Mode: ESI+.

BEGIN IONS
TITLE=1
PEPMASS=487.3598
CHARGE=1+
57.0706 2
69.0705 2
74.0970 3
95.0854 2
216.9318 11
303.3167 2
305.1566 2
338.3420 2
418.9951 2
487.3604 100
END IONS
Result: The ion is C25H52NaO7+. Another ion of the same compound would help confirm this. Retention time: 13.0 min.

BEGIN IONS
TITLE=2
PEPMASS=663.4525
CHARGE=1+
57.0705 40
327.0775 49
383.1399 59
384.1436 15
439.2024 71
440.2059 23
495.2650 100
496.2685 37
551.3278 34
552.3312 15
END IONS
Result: [M+H]+ of C42H63O4P; probably Tris(2,4-di-tert-butylphenyl)phosphate, CC(C)(C)c1ccc(OP(=O)(Oc2ccc(C(C)(C)C)cc2C(C)(C)C)Oc2ccc(C(C)(C)C)cc2C(C)(C)C)c(C(C)(C)C)c1 or a near isomer. Retention time: 13.0 min.
Peaks:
  m/z 551.3278 C34H48O4P+ (loss of C8H16)
  m/z 495.2650 C30H40O4P+ (loss of C12H24)
  m/z 439.2024 C26H32O4P+
  m/z 383.1399 C22H24O4P+
  m/z 327.0775 C18H16O4P+
  m/z 57.0705 C4H9+
Possible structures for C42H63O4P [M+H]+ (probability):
  0.45 Tris(2,4-di-tert-butylphenyl)phosphate, CC(C)(C)c1ccc(OP(=O)(Oc2ccc(C(C)(C)C)cc2C(C)(C)C)Oc2ccc(C(C)(C)C)cc2C(C)(C)C)c(C(C)(C)C)c1
  0.55 not listed

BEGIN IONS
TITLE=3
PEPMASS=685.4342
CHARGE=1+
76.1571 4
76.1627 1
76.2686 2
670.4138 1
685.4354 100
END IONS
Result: The ion is C42H63NaO4P+. Another ion of the same compound would help confirm this. Retention time: 13.1 min.

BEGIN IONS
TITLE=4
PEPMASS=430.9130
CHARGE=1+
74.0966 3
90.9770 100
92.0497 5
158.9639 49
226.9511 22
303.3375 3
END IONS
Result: Probably not a sample metabolite as such: salt cluster ion, C6H6O12Na7+. Retention time: 13.1 min.

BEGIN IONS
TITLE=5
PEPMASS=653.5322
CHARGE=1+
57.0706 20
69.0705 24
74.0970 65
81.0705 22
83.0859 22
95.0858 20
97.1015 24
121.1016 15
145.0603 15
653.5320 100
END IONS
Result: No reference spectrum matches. Formula: undetermined. Low-mass fragments fit 97.1015 C7H13+, 95.0858 C7H11+, 83.0859 C6H11+, 74.0970 C4H12N+. Retention time: 13.2 min.

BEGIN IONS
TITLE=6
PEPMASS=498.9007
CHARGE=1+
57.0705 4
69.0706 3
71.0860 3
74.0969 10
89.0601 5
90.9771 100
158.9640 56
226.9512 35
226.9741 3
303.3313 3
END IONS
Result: Probably not a sample metabolite as such: salt cluster ion, C7H3O10F6Na6+. Retention time: 13.2 min.

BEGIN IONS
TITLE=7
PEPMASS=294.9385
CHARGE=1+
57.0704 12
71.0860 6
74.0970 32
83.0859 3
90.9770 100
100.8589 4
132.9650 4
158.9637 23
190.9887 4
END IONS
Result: Reads as inorganic or metal-containing ion. Retention time: 13.2 min.

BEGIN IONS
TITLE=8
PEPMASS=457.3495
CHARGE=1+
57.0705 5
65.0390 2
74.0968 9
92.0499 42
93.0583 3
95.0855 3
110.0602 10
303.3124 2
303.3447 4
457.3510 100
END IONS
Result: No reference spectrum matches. Formula: undetermined. Low-mass fragments fit 110.0602 C6H8NO+, 95.0855 C7H11+, 92.0499 C6H6N+, 74.0968 C4H12N+, 65.0390 C5H5+. Retention time: 13.3 min.

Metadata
Source given for the study: environmental samples
Instrument: Q Exactive HF
Preparation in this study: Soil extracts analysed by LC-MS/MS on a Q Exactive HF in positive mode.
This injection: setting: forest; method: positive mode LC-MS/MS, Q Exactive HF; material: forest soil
Study: Tuebingen Forest Soil Meta-Metabolome
